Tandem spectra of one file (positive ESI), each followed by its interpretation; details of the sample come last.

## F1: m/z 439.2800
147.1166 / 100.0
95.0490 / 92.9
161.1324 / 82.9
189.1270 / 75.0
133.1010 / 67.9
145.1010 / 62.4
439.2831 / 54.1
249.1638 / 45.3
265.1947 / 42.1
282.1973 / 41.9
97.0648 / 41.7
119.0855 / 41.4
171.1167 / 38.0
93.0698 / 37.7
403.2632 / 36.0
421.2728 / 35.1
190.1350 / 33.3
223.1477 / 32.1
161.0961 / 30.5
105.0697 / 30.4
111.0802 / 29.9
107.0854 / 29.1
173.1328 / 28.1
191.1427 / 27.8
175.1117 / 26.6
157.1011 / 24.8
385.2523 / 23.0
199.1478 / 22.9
Small ions: 173.1328 C13H17+, 171.1167 C13H15+, 161.1324 C12H17+, 157.1011 C12H13+, 147.1166 C11H15+, 145.1010 C11H13+, 133.1010 C10H13+, 119.0855 C9H11+, 111.0802 C7H11O+, 107.0854 C8H11+, 105.0697 C8H9+, 97.0648 C6H9O+, 95.0490 C6H7O+, 93.0698 C7H9+. Retention 3.7 min.

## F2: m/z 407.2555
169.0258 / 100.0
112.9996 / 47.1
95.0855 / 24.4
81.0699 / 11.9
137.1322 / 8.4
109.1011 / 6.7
Likely formula C20H39O6P ([M+H]+, ion C20H40O6P+). Confidence 0.80. Retention 5.4 min.
Assigned peaks: 169.0258: C4H10O5P+; 137.1322: C10H17+; 112.9996: CH6O4P+; 109.1011: C8H13+; 95.0855: C7H11+; 81.0699: C6H9+
Structure candidates, most likely first: CCCCCCCCCCCCCCCC(=O)OCC1COP(=O)(OC)O1 as [M+H]+ (in silico) 0.16; CCCCCCCCCCCCCCCC(=O)OCC(O)COP(=O)(O)OC as [M+H-H2O]+ 0.09; something else 0.75

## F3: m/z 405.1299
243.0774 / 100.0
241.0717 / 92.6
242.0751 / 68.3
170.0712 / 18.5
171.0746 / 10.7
Losses from the precursor: C6H10O5 to 243.0774. Retention 2.5 min.

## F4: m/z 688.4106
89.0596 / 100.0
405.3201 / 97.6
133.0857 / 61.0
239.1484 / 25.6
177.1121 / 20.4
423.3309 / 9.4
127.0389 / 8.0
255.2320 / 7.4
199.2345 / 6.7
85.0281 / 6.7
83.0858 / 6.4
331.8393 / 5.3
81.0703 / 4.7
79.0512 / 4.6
Ranked ion formulas (unconfirmed): C31H62NO15+ 0.62. The first would be C31H58O15 as [M+NH4]+. If C31H62NO15+: fragment formulas: 423.3309 C22H47O7+, 405.3201 C22H45O6+, 255.2320 C16H31O2+, 239.1484 C10H23O6+, 177.1121 C8H17O4+, 133.0857 C6H13O3+, 127.0389 C6H7O3+, 89.0596 C4H9O2+, 85.0281 C4H5O2+, 83.0858 C6H11+, 81.0703 C6H9+. Retention 3.8 min.

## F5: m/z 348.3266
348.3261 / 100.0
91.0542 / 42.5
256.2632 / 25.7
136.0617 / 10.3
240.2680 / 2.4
Likely formula C23H42NO ([M]+, ion C23H42NO+). Likely class: Benzene and substituted derivatives. Confidence 0.89. Retention 4.6 min.
Assigned peaks: 348.3261: precursor; 256.2632: C16H34NO+ (C7H8 lost); 240.2680: C16H34N+; 91.0542: C7H7+
Structure candidates for C23H42NO [M]+, most likely first: CCCCCCCCCCCCC(O)C[N+](C)(C)Cc1ccccc1 (in silico) 0.16; something else 0.84

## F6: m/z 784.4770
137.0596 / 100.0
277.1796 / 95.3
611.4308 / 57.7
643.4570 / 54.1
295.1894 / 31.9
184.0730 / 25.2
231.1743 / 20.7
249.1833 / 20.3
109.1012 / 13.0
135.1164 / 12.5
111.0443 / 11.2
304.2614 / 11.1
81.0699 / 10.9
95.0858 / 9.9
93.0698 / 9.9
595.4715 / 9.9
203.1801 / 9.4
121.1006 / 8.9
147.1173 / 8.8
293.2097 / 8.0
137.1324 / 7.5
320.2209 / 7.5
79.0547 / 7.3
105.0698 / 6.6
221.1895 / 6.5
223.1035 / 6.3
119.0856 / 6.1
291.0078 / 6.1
Losses from the precursor: C2H8NO4P to 643.4570. Small ions: 147.1173 C11H15+, 137.1324 C10H17+, 135.1164 C10H15+, 121.1006 C9H13+, 119.0856 C9H11+, 111.0443 C6H7O2+, 109.1012 C8H13+, 105.0698 C8H9+, 95.0858 C7H11+, 93.0698 C7H9+, 81.0699 C6H9+, 79.0547 C6H7+. Retention 5.6 min.

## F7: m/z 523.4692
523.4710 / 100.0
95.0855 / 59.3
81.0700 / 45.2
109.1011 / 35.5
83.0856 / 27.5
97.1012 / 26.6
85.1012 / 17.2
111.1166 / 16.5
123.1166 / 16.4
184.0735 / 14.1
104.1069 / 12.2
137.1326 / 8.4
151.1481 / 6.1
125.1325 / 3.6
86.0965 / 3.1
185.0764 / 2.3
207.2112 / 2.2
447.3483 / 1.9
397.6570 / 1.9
Ion formula probably C33H63O4+. Confidence 0.66. Retention 5.2 min.
Assigned peaks: 523.4710: precursor; 151.1481: C11H19+; 137.1326: C10H17+; 125.1325: C9H17+; 123.1166: C9H15+; 111.1166: C8H15+; 109.1011: C8H13+; 97.1012: C7H13+; 95.0855: C7H11+; 85.1012: C6H13+; 83.0856: C6H11+; 81.0700: C6H9+

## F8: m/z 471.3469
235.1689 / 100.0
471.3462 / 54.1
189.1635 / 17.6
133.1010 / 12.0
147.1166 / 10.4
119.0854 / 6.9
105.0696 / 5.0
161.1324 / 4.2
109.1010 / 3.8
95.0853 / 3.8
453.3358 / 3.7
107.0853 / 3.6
Likely enoxolone, CC1(C(=O)O)CCC2(C)CCC3(C)C(=CC(=O)C4C5(C)CCC(O)C(C)(C)C5CCC43C)C2C1 (C30H46O4, [M+H]+). Likely class: Prenol lipids. Confidence 0.72. Retention 5.4 min.
Assigned peaks: 471.3462: precursor; 235.1689: C15H23O2+; 189.1635: C14H21+; 161.1324: C12H17+; 147.1166: C11H15+; 133.1010: C10H13+; 119.0854: C9H11+; 105.0696: C8H9+
Structure candidates for C30H46O4 [M+H]+, most likely first: enoxolone, CC1(C(=O)O)CCC2(C)CCC3(C)C(=CC(=O)C4C5(C)CCC(O)C(C)(C)C5CCC43C)C2C1 0.72; Obtusilin, CC1CCC2(C(=O)O)CCC3(C)C(=CC(=O)C4C5(C)CCC(O)C(C)(C)C5CCC43C)C2C1C 0.09; CC1(C)CCC2(C(=O)O)CCC3(C)C(=CC(=O)C4C5(C)CCC(O)C(C)(C)C5CCC43C)C2C1 0.05; Koetjapic acid, C=C(C)C1CCC2(C)C(CC=C3C4CC(C)(C(=O)O)CCC4(C)CCC32C)C1(C)CCC(=O)O 0.04; something else 0.10

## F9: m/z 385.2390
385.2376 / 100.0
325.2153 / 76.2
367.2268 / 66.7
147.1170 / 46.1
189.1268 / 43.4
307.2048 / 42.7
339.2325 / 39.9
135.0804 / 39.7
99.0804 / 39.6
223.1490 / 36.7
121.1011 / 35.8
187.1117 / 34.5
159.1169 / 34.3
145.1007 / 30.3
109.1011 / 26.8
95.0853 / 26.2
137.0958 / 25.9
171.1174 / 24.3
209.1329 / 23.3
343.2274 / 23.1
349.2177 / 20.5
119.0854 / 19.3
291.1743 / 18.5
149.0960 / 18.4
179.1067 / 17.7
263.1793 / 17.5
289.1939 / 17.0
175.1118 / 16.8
Ion formula probably C24H33O4+. Confidence 0.79. Retention 4.4 min.
Assigned peaks: 385.2376: precursor; 367.2268: C24H31O3+ (H2O lost); 343.2274: C22H31O3+ (C2H2O lost); 339.2325: C23H31O2+ (CH2O2 lost); 325.2153: C22H29O2+ (C2H4O2 lost); 307.2048: C22H27O+ (C2H6O3 lost); 291.1743: C21H23O+ (C3H10O3 lost); 289.1939: C22H25+ (C2H8O4 lost); 263.1793: C20H23+; 223.1490: C17H19+; 209.1329: C16H17+; 189.1268: C13H17O+; 187.1117: C13H15O+; 179.1067: C11H15O2+; 175.1118: C12H15O+; 171.1174: C13H15+; 159.1169: C12H15+; 149.0960: C10H13O+; 147.1170: C11H15+; 145.1007: C11H13+; 137.0958: C9H13O+; 135.0804: C9H11O+; 121.1011: C9H13+; 119.0854: C9H11+; 109.1011: C8H13+; 99.0804: C6H11O+; 95.0853: C7H11+

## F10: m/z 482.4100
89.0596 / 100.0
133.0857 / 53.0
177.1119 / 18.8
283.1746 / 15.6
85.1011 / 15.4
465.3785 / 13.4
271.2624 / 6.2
Small ions: 133.0857 C6H13O3+, 89.0596 C4H9O2+, 85.1011 C6H13+. Retention 5.6 min.

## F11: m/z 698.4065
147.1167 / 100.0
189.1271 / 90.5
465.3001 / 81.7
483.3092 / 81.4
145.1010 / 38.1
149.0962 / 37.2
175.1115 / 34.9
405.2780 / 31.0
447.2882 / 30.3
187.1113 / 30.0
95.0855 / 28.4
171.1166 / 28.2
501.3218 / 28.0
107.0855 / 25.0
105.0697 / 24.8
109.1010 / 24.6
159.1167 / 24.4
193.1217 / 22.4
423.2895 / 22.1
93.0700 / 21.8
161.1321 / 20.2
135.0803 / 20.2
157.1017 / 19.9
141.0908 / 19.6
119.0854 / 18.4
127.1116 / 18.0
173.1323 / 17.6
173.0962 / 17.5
[M+NH4]+ of C36H56O12; a weak lead is CC(C)(O)CCC(=O)C(C)(O)C1C(O)CC2(C)C3CC=C4C(CC(OC5OC(CO)C(O)C(O)C5O)C(=O)C4(C)C)C3(C)C(=O)CC12C or something close to it. Confidence 0.51. Retention 3.0 min.
Assigned peaks: 501.3218: C30H45O6+; 193.1217: C12H17O2+; 189.1271: C13H17O+; 187.1113: C13H15O+; 175.1115: C12H15O+; 173.1323: C13H17+; 173.0962: C12H13O+; 171.1166: C13H15+; 161.1321: C12H17+; 159.1167: C12H15+; 157.1017: C12H13+; 149.0962: C10H13O+; 147.1167: C11H15+; 145.1010: C11H13+; 141.0908: C8H13O2+; 135.0803: C9H11O+; 127.1116: C8H15O+; 119.0854: C9H11+; 109.1010: C8H13+; 107.0855: C8H11+; 105.0697: C8H9+; 95.0855: C7H11+; 93.0700: C7H9+
Structure candidates for C36H56O12 [M+NH4]+, most likely first: CC(C)(O)CCC(=O)C(C)(O)C1C(O)CC2(C)C3CC=C4C(CC(OC5OC(CO)C(O)C(O)C5O)C(=O)C4(C)C)C3(C)C(=O)CC12C 0.12; CC1(C)C(=O)C(OC2OC(CO)C(O)C(O)C2O)CC2C1=CCC1C2(C)C(=O)CC2(C)C(C3(C)OC(C(C)(C)O)CC3O)C(O)CC12C 0.03; something else 0.85

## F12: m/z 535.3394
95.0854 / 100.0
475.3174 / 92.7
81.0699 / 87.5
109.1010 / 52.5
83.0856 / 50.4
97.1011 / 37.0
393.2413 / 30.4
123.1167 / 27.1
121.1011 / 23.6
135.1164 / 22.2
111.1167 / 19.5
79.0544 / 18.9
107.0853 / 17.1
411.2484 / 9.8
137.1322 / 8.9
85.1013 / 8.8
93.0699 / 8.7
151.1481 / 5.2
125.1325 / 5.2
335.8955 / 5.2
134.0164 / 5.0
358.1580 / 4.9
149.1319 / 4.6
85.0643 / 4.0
Probably PA 24:1, C27H51O8P, as [M+H]+. Confidence 0.71. Retention 5.4 min.
Assigned peaks: 475.3174: C25H48O6P+ (C2H4O2 lost); 411.2484: C19H40O7P+; 393.2413: C19H38O6P+; 151.1481: C11H19+; 149.1319: C11H17+; 137.1322: C10H17+; 135.1164: C10H15+; 125.1325: C9H17+; 123.1167: C9H15+; 121.1011: C9H13+; 111.1167: C8H15+; 109.1010: C8H13+; 107.0853: C8H11+; 97.1011: C7H13+; 95.0854: C7H11+; 93.0699: C7H9+; 85.1013: C6H13+; 85.0643: C5H9O+; 83.0856: C6H11+; 81.0699: C6H9+; 79.0544: C6H7+

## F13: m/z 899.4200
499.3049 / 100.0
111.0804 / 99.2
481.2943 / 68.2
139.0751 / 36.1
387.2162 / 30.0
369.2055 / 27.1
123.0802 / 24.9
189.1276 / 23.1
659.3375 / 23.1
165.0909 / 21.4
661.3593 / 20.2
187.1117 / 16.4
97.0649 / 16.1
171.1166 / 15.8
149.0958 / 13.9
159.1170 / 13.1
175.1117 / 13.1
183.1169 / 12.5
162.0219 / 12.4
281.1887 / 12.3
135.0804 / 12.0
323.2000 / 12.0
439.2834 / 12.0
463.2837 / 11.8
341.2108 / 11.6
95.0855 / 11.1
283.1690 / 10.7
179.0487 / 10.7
Small ions: 171.1166 C13H15+, 159.1170 C12H15+, 135.0804 C9H11O+, 123.0802 C8H11O+, 111.0804 C7H11O+, 97.0649 C6H9O+, 95.0855 C7H11+. Retention 3.0 min.

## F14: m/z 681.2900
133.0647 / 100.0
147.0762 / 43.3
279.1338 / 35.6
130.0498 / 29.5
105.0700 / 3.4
Small ions: 147.0762 C5H11N2O3+, 130.0498 C5H8NO3+. Retention 1.5 min.

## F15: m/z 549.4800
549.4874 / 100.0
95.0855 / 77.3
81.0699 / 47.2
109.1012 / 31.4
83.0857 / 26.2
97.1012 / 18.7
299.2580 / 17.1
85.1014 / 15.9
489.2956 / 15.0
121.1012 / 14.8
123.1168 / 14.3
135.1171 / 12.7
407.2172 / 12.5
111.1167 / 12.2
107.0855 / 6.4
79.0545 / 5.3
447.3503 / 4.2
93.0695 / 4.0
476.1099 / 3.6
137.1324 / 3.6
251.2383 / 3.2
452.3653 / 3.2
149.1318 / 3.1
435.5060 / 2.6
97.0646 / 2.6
Small ions: 135.1171 C10H15+, 123.1168 C9H15+, 121.1012 C9H13+, 111.1167 C8H15+, 109.1012 C8H13+, 107.0855 C8H11+, 97.1012 C7H13+, 95.0855 C7H11+, 93.0695 C7H9+, 85.1014 C6H13+, 83.0857 C6H11+, 81.0699 C6H9+, 79.0545 C6H7+. Retention 5.2 min.

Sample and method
Organism or sample type: Cucumis melo
Instrument: Q Exactive
Sample: root section: inicio; time: 5 days after seed treatment; material: radicle section (root); extract: methanol; treatment: Bacillus subtilis eps mutant
Project: Roots metabolome analysis bacteria
